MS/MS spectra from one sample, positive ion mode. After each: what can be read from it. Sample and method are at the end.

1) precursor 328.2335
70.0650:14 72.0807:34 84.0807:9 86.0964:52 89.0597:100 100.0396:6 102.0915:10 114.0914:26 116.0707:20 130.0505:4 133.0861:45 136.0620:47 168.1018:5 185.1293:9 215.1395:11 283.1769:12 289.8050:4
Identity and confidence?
Tentative composition C14H34NO7+. This scan alone may not settle the call. (p = 0.87). Elutes at 2.7 min.
Assigned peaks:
- 168.1018 C9H14NO2+
- 133.0861 C6H13O3+
- 89.0597 C4H9O2+

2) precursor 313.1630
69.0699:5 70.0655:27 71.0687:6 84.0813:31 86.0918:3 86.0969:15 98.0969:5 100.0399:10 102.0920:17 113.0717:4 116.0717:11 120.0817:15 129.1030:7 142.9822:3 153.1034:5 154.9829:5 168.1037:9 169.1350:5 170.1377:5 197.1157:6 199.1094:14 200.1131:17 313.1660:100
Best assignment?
Fragments with one fitting formula: 102.0920 C5H12NO+, 100.0399 C4H6NO2+, 98.0969 C6H12N+, 86.0969 C5H12N+, 84.0813 C5H10N+, 70.0655 C4H8N+, 69.0699 C5H9+. Elutes at 2.8 min.

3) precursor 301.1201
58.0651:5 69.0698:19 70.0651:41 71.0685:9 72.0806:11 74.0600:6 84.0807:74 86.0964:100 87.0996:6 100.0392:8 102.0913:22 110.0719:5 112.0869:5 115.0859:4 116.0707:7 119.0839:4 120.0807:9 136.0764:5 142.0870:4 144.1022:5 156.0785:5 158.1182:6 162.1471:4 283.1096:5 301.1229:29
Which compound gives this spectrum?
Formula candidates: C16H17N2O4+, score 0.23. Fragments with one fitting formula: 144.1022 C7H14NO2+, 120.0807 C8H10N+, 116.0707 C5H10NO2+, 102.0913 C5H12NO+, 100.0392 C4H6NO2+, 86.0964 C5H12N+, 84.0807 C5H10N+, 74.0600 C3H8NO+, 72.0806 C4H10N+, 70.0651 C4H8N+, 69.0698 C5H9+, 58.0651 C3H8N+. Elutes at 2.8 min.

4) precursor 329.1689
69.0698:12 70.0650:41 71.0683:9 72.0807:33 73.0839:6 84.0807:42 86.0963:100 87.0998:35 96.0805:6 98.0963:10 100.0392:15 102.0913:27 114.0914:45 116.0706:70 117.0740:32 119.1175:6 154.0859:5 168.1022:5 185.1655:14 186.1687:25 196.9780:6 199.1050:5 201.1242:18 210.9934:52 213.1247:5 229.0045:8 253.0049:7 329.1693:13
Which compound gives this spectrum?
Tentative composition C19H25N2OS+. (p = 0.55). Elutes at 2.8 min.
Assigned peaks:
- 329.1693 C19H25N2OS+ precursor
- 119.1175 C5H15N2O+
- 114.0914 C6H12NO+
- 102.0913 C5H12NO+
- 98.0963 C6H12N+
- 96.0805 C6H10N+
- 86.0963 C5H12N+
- 84.0807 C5H10N+
- 72.0807 C4H10N+
- 70.0650 C4H8N+
- 69.0698 C5H9+
Structure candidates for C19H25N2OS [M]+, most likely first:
- Hydroxyethylpromethazine, CC(CN1c2ccccc2Sc2ccccc21)[N+](C)(C)CCO (49%)
- something else (51%)

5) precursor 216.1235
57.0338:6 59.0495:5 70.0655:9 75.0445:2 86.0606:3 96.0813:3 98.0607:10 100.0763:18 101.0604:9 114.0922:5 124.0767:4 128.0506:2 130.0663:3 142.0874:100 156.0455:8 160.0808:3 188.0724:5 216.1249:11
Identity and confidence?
C10H18NO4+; most likely C10H17NO4 as [M+H]+. No structure assigned. Elutes at 2.9 min.

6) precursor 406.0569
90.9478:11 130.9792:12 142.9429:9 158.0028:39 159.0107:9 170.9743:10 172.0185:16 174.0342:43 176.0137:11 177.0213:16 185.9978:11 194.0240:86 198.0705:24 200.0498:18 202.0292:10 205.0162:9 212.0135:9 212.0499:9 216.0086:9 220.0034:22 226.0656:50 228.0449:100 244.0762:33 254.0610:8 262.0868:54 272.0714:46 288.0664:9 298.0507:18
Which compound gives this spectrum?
Formula candidates: C16H17NNaO8S+, score 0.12. Elutes at 2.9 min.

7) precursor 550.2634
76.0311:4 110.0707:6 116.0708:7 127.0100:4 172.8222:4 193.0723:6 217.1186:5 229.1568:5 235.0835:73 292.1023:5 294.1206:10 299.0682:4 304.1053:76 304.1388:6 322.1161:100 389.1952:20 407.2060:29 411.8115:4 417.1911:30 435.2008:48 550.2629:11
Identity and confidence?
C24H36N7O8+; most likely C24H35N7O8 as [M+H]+. No structure assigned. (p = 0.84). Elutes at 2.9 min.
Assigned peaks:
- 550.2629 C24H36N7O8+ precursor
- 304.1388 C13H22NO7+
- 294.1206 C12H16N5O4+
- 292.1023 C11H18NO8+
- 235.0835 C10H11N4O3+
- 217.1186 C9H17N2O4+
- 193.0723 C8H9N4O2+
- 116.0708 C5H10NO2+
- 110.0707 C5H8N3+

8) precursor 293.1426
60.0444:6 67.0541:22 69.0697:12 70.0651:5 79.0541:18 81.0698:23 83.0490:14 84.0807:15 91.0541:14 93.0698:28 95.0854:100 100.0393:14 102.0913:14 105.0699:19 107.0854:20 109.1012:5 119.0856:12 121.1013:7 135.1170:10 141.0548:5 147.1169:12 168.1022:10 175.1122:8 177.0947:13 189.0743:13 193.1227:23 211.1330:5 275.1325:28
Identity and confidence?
Precursor loses H2O to 275.1325. Fragments with one fitting formula: 147.1169 C11H15+, 135.1170 C10H15+, 121.1013 C9H13+, 119.0856 C9H11+, 107.0854 C8H11+, 105.0699 C8H9+, 102.0913 C5H12NO+, 95.0854 C7H11+, 93.0698 C7H9+, 91.0541 C7H7+, 84.0807 C5H10N+, 83.0490 C5H7O+, 81.0698 C6H9+, 79.0541 C6H7+, 70.0651 C4H8N+, 69.0697 C5H9+, 67.0541 C5H7+, 60.0444 C2H6NO+. Elutes at 3.0 min.

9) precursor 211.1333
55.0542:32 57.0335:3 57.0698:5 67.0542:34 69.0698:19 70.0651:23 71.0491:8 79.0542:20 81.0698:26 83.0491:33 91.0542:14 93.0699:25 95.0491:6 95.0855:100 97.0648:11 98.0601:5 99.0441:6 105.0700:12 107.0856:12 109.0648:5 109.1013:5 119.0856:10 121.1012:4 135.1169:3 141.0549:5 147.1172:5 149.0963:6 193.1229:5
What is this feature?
Fragments with one fitting formula: 149.0963 C10H13O+, 141.0549 C7H9O3+, 119.0856 C9H11+, 109.1013 C8H13+, 109.0648 C7H9O+, 107.0856 C8H11+, 105.0700 C8H9+, 99.0441 C5H7O2+, 97.0648 C6H9O+, 95.0855 C7H11+, 95.0491 C6H7O+, 93.0699 C7H9+, 91.0542 C7H7+, 83.0491 C5H7O+, 81.0698 C6H9+, 79.0542 C6H7+, 71.0491 C4H7O+, 69.0698 C5H9+, 67.0542 C5H7+, 55.0542 C4H7+. Elutes at 3.0 min.

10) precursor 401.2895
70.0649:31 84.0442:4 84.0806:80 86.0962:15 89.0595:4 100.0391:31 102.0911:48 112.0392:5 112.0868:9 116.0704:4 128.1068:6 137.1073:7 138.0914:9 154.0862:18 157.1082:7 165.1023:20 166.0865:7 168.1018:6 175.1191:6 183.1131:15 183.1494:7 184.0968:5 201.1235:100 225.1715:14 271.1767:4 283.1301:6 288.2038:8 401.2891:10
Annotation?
Tentative composition C18H37N6O4+. This scan alone may not settle the call. (p = 0.58). Elutes at 3.0 min.
Assigned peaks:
- 401.2891 C18H37N6O4+ precursor
- 288.2038 C12H26N5O3+
- 271.1767 C12H23N4O3+
- 225.1715 C11H21N4O+
- 201.1235 C9H17N2O3+
- 184.0968 C9H14NO3+
- 183.1494 C10H19N2O+
- 183.1131 C9H15N2O2+
- 175.1191 C6H15N4O2+
- 168.1018 C9H14NO2+
- 166.0865 C9H12NO2+
- 165.1023 C9H13N2O+
- 157.1082 C6H13N4O+
- 154.0862 C8H12NO2+
- 138.0914 C8H12NO+
- 137.1073 C8H13N2+
- 128.1068 C7H14NO+
- 112.0868 C5H10N3+
- 112.0392 C5H6NO2+
- 102.0911 C5H12NO+
- 100.0391 C4H6NO2+
- 86.0962 C5H12N+
- 84.0806 C5H10N+
- 84.0442 C4H6NO+
- 70.0649 C4H8N+

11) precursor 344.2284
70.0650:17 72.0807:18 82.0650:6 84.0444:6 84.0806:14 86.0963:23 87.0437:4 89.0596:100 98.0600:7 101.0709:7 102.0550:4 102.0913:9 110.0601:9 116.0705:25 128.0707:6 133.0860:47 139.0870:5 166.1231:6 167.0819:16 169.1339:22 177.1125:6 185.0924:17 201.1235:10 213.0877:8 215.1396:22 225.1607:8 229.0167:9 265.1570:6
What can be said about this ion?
Tentative composition C14H34NO8+. (p = 0.90). Elutes at 3.0 min.
Assigned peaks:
- 177.1125 C8H17O4+
- 166.1231 C10H16NO+
- 133.0860 C6H13O3+
- 89.0596 C4H9O2+
- 87.0437 C4H7O2+

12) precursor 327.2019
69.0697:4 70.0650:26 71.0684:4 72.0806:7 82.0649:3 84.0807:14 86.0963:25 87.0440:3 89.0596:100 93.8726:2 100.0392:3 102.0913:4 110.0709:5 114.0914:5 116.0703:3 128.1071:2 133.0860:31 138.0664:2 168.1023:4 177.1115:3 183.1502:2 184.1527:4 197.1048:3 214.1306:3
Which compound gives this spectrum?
Fragments with one fitting formula: 133.0860 C6H13O3+, 89.0596 C4H9O2+, 86.0963 C5H12N+, 84.0807 C5H10N+, 72.0806 C4H10N+, 70.0650 C4H8N+. Elutes at 3.0 min.

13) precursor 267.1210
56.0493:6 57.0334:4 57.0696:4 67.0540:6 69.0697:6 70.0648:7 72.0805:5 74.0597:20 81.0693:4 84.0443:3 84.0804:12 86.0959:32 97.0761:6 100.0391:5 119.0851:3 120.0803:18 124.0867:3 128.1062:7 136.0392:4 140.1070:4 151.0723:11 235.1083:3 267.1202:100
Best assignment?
Formula candidates: C10H15N6O3+, score 0.12. Fragments with one fitting formula: 124.0867 C6H10N3+, 120.0803 C8H10N+, 119.0851 C9H11+, 100.0391 C4H6NO2+, 97.0761 C5H9N2+, 86.0959 C5H12N+, 84.0804 C5H10N+, 84.0443 C4H6NO+, 81.0693 C6H9+, 74.0597 C3H8NO+, 72.0805 C4H10N+, 70.0648 C4H8N+, 69.0697 C5H9+, 67.0540 C5H7+, 57.0696 C4H9+, 57.0334 C3H5O+, 56.0493 C3H6N+. Elutes at 3.0 min.

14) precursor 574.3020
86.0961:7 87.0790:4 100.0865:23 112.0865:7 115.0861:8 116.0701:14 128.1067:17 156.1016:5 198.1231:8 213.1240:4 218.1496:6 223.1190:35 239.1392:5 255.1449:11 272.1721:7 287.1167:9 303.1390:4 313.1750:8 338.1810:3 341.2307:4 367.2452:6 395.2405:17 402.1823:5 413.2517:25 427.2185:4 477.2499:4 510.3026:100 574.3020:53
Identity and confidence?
Fragments with one fitting formula: 116.0701 C5H10NO2+, 115.0861 C5H11N2O+, 112.0865 C5H10N3+, 100.0865 C4H10N3+, 86.0961 C5H12N+. Elutes at 3.0 min.

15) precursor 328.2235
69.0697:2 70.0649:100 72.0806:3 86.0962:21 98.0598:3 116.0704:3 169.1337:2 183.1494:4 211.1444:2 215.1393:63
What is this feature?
C16H30N3O4+; most likely C16H29N3O4 as [M+H]+. No structure assigned. (p = 1.00). Elutes at 3.1 min.
Assigned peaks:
- 215.1393 C10H19N2O3+
- 183.1494 C10H19N2O+
- 86.0962 C5H12N+
- 70.0649 C4H8N+
Structure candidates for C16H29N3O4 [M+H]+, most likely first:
- Ile-Pro-Val, CCC(C)C(N)C(=O)N1CCCC1C(=O)NC(C(=O)O)C(C)C (13%)
- something else (87%)

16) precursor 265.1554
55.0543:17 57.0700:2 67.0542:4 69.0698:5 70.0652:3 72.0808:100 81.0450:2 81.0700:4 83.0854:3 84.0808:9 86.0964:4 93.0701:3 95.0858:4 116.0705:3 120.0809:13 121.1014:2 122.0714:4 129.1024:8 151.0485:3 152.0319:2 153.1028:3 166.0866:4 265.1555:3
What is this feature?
[M+H]+ of C14H20N2O3; probably Valylphenylalanine, CC(C)C(N)C(=O)NC(Cc1ccccc1)C(=O)O or a near isomer. (p = 0.73). Elutes at 3.1 min.
Assigned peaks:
- 265.1555 C14H21N2O3+ precursor
- 129.1024 C6H13N2O+
- 120.0809 C8H10N+
- 95.0858 C7H11+
- 86.0964 C5H12N+
- 84.0808 C5H10N+
- 72.0808 C4H10N+
- 69.0698 C5H9+
- 55.0543 C4H7+
Structure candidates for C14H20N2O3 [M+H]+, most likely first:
- Valylphenylalanine, CC(C)C(N)C(=O)NC(Cc1ccccc1)C(=O)O (73%)
- something else (27%)

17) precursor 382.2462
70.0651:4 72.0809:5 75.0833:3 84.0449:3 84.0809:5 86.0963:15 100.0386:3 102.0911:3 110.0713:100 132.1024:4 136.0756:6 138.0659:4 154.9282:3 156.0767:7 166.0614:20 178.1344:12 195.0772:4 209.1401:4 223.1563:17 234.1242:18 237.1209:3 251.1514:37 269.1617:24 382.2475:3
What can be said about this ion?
Tentatively CCC(C)C(N)C(=O)NC(Cc1cnc[nH]1)C(=O)NC(CC(C)C)C(=O)O or a related isomer (C18H31N5O4, [M+H]+). Likely class: Polypeptides. (p = 0.52). Elutes at 3.2 min.
Assigned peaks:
- 382.2475 C18H32N5O4+ precursor
- 269.1617 C12H21N4O3+
- 234.1242 C12H16N3O2+
- 223.1563 C11H19N4O+
- 195.0772 C9H11N2O3+
- 178.1344 C10H16N3+
- 166.0614 C7H8N3O2+
- 156.0767 C6H10N3O2+
- 138.0659 C6H8N3O+
- 136.0756 C8H10NO+
- 110.0713 C5H8N3+
- 86.0963 C5H12N+
- 84.0809 C5H10N+
- 72.0809 C4H10N+
- 70.0651 C4H8N+
Structure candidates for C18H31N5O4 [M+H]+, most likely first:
- CC(C)CC(N)C(=O)NC(Cc1cnc[nH]1)C(=O)NC(CC(C)C)C(=O)O (15%)
- CCC(C)C(NC(=O)C(Cc1cnc[nH]1)NC(=O)C(N)CC(C)C)C(=O)O (9%)
- CCC(C)C(N)C(=O)NC(Cc1cnc[nH]1)C(=O)NC(CC(C)C)C(=O)O (5%)
- CCC(C)C(N)C(=O)NC(Cc1cnc[nH]1)C(=O)NC(C(=O)O)C(C)CC (4%)
- something else (67%)

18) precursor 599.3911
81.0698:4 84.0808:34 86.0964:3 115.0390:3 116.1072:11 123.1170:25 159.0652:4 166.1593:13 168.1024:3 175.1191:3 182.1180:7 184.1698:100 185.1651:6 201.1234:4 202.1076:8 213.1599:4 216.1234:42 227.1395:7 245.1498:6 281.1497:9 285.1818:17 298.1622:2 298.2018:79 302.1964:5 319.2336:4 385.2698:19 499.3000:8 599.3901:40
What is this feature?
Tentative composition C31H55N2O9+. (p = 0.67). Elutes at 3.2 min.
Assigned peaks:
- 599.3901 C31H55N2O9+ precursor
- 499.3000 C25H43N2O8+
- 385.2698 C20H37N2O5+
- 302.1964 C15H28NO5+
- 298.2018 C16H28NO4+
- 285.1818 C14H25N2O4+
- 281.1497 C14H21N2O4+
- 245.1498 C11H21N2O4+
- 227.1395 C11H19N2O3+
- 216.1234 C10H18NO4+
- 202.1076 C9H16NO4+
- 201.1234 C9H17N2O3+
- 185.1651 C10H21N2O+
- 184.1698 C11H22NO+
- 182.1180 C10H16NO2+
- 166.1593 C11H20N+
- 123.1170 C9H15+
- 116.1072 C6H14NO+
- 84.0808 C5H10N+
- 81.0698 C6H9+

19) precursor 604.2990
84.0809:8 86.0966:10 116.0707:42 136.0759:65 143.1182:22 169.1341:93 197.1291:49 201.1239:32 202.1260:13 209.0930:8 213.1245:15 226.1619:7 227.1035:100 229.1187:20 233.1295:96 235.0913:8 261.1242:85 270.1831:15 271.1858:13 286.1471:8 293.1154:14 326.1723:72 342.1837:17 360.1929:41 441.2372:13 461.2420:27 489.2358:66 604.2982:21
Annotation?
[M+H]+ of C29H41N5O9; probably beta-casochemotide-1, CC(C)C(NC(=O)C1CCCN1C(=O)C(N)Cc1ccc(O)cc1)C(=O)NC(CCC(=O)O)C(=O)N1CCCC1C(=O)O or a near isomer. (p = 0.77). Elutes at 3.2 min.
Assigned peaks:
- 604.2982 C29H42N5O9+ precursor
- 489.2358 C24H33N4O7+
- 360.1929 C19H26N3O4+
- 342.1837 C21H26O4+•
- 293.1154 C17H15N3O2+•
- 261.1242 C14H17N2O3+
- 233.1295 C13H17N2O2+
- 229.1187 C10H17N2O4+
- 227.1035 C10H15N2O4+
- 213.1245 C10H17N2O3+
- 209.0930 C10H13N2O3+
- 201.1239 C9H17N2O3+
- 197.1291 C10H17N2O2+
- 169.1341 C9H17N2O+
- 143.1182 C7H15N2O+
- 136.0759 C8H10NO+
- 116.0707 C5H10NO2+
- 86.0966 C5H12N+
- 84.0809 C5H10N+
Structure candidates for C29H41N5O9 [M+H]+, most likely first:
- beta-casochemotide-1, CC(C)C(NC(=O)C1CCCN1C(=O)C(N)Cc1ccc(O)cc1)C(=O)NC(CCC(=O)O)C(=O)N1CCCC1C(=O)O (77%)
- something else (23%)

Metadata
Source: Streptomyces coelicolor
Mass spectrometer: Orbitrap ID-X
Study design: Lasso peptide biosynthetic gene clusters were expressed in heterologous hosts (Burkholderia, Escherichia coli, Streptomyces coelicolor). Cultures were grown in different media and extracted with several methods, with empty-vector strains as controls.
Method: Orbitrap ID-X LC-MS/MS
Extract: butanol
Title: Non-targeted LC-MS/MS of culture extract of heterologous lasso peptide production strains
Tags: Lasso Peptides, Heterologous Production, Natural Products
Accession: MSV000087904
